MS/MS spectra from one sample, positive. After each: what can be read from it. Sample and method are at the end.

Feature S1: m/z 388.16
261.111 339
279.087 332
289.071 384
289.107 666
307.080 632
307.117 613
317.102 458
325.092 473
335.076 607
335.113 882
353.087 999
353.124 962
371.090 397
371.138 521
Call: Formula: undetermined. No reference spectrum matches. It comes off at 152 s.

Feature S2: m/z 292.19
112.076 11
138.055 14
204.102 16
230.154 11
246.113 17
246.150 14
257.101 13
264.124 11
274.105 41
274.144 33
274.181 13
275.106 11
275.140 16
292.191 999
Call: Small ions: 138.055 C7H8NO2+, 112.076 C6H10NO+. Formula: undetermined. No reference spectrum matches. It comes off at 156 s.

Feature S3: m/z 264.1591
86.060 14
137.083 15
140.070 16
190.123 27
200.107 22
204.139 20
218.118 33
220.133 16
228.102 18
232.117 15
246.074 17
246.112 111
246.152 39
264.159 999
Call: Small ions: 140.070 C7H10NO2+, 86.060 C4H8NO+. Formula: undetermined. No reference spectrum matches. It comes off at 152 s.

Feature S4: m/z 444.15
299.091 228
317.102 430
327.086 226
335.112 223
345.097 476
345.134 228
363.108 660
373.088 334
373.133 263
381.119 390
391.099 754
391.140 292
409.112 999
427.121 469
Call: Formula: undetermined. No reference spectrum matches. It comes off at 160 s.

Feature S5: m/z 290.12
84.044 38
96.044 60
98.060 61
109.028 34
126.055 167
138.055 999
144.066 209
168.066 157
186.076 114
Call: Small ions: 138.055 C7H8NO2+, 126.055 C6H8NO2+, 98.060 C5H8NO+, 96.044 C5H6NO+. Formula: undetermined. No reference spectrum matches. It comes off at 155 s.

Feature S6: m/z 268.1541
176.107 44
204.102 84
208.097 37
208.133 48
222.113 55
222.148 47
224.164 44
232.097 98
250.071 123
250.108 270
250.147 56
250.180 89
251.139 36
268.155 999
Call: Formula: undetermined. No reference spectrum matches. It comes off at 155 s.

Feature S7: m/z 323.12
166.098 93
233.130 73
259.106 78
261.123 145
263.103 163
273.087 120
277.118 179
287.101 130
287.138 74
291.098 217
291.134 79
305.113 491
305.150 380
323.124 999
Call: Formula: undetermined. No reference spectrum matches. It comes off at 156 s.

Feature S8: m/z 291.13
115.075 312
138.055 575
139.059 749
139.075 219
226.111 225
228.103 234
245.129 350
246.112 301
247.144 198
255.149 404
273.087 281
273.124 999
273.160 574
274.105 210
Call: Small ions: 138.055 C7H8NO2+, 115.075 C6H11O2+. Formula: undetermined. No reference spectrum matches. It comes off at 156 s.

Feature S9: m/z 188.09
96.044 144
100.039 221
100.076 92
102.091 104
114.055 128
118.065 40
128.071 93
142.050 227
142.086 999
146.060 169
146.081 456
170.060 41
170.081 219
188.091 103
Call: Small ions: 170.081 C8H12NO3+, 146.081 C6H12NO3+, 142.086 C7H12NO2+, 142.050 C6H8NO3+, 128.071 C6H10NO2+, 114.055 C5H8NO2+, 102.091 C5H12NO+, 100.076 C5H10NO+, 100.039 C4H6NO2+, 96.044 C5H6NO+. Formula: undetermined. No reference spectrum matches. It comes off at 158 s.

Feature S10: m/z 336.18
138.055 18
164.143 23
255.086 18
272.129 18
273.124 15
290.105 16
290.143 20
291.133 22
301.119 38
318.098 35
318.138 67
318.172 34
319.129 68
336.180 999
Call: Small ions: 164.143 C11H18N+, 138.055 C7H8NO2+. Formula: undetermined. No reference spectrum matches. It comes off at 159 s.

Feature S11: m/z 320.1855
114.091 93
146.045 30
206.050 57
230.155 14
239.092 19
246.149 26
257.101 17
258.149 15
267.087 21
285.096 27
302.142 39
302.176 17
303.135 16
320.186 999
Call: Small ions: 146.045 C5H8NO4+, 114.091 C6H12NO+. Formula: undetermined. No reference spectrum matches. It comes off at 157 s.

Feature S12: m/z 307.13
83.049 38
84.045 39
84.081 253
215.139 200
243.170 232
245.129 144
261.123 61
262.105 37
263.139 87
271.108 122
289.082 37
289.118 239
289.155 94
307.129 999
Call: Small ions: 84.081 C5H10N+, 84.045 C4H6NO+, 83.049 C5H7O+. Commonly read as 84.081 (lysine or pipecolate immonium), 84.045 (glutamate or glutamine fragment), though other structures fit. Formula: undetermined. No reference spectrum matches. It comes off at 157 s.

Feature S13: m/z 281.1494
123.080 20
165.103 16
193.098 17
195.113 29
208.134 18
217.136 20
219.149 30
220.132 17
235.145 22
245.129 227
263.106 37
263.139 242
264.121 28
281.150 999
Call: Formula: undetermined. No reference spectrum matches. It comes off at 153 s.

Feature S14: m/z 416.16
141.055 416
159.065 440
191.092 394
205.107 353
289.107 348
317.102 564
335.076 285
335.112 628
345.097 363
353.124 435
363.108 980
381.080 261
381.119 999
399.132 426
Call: Small ions: 159.065 C7H11O4+, 141.055 C7H9O3+. Formula: undetermined. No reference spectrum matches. It comes off at 158 s.

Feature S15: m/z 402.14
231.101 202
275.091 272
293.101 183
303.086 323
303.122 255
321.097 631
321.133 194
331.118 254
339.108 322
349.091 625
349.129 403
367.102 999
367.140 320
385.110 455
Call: Formula: undetermined. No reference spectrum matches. It comes off at 154 s.

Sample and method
Source given for the study: environmental samples
Instrument: Q Exactive
Study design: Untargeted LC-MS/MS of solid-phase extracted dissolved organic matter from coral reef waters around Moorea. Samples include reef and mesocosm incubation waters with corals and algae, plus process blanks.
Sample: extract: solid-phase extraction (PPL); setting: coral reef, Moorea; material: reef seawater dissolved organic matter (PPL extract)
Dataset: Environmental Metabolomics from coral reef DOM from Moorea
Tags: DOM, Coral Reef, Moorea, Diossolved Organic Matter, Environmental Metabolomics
